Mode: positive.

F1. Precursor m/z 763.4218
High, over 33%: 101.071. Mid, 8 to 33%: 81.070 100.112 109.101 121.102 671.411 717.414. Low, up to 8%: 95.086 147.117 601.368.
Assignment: Low-mass fragments fit 121.102 C9H13+, 109.101 C8H13+, 101.071 C4H9N2O+, 100.112 C6H14N+, 81.070 C6H9+. No formula scored well. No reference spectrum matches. Observed at 872 s.

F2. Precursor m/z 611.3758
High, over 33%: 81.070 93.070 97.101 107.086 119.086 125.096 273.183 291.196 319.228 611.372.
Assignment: Low-mass fragments fit 119.086 C9H11+, 107.086 C8H11+, 97.101 C7H13+, 93.070 C7H9+, 81.070 C6H9+. No formula scored well. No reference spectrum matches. Observed at 865 s.

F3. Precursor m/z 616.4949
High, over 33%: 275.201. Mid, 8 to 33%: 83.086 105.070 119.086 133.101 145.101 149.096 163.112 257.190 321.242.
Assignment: Tentative formulas, best first: C38H66NO5+, score 0.56. The first would be C38H62O5 as [M+NH4]+. Assuming C38H66NO5+: peaks explained: 321.242 C20H33O3+, 275.201 C18H27O2+, 257.190 C18H25O+, 163.112 C11H15O+, 149.096 C10H13O+, 145.101 C11H13+, 133.101 C10H13+, 119.086 C9H11+, 105.070 C8H9+, 83.086 C6H11+. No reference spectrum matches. Observed at 849 s.

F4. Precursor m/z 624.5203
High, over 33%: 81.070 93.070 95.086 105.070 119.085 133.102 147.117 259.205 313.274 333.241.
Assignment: Best ion formula, uncertain: C37H70NO6+. Observed at 859 s.
Peaks: 81.070 = C6H9+; 93.070 = C7H9+; 95.086 = C7H11+; 105.070 = C8H9+; 119.085 = C9H11+; 133.102 = C10H13+; 147.117 = C11H15+; 259.205 = C18H27O+; 313.274 = C19H37O3+; 333.241 = C21H33O3+

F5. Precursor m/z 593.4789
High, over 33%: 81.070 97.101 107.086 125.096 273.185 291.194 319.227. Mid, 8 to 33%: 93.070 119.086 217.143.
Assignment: Best ion formula, uncertain: C36H65O6+. This ion alone may not settle the call. Observed at 864 s.
Peaks: 81.070 = C6H9+; 93.070 = C7H9+; 97.101 = C7H13+; 107.086 = C8H11+; 119.086 = C9H11+; 125.096 = C8H13O+; 217.143 = C11H21O4+; 273.185 = C18H25O2+; 291.194 = C18H27O3+; 319.227 = C20H31O3+

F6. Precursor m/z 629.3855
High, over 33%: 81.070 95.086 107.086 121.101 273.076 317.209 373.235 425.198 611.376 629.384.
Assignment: Best ion formula, uncertain: C40H53O6+. This spectrum alone may not be enough to confirm it. Observed at 865 s.
Peaks: 81.070 = C6H9+; 95.086 = C7H11+; 107.086 = C8H11+; 121.101 = C9H13+; 273.076 = C15H13O5+; 425.198 = C25H29O6+; 611.376 = C40H51O5+ loss of H2O; 629.384 = C40H53O6+ (precursor)

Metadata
Organism or sample type: Solanum lycopersicum
Mass spectrometer: Q Exactive
Material: Surface
Extract: moist swab (50% ethanol)
Method: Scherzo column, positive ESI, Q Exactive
Title: Tomato Endophyte Positive Mode
Keywords: Tomato, Endophyte
Accession: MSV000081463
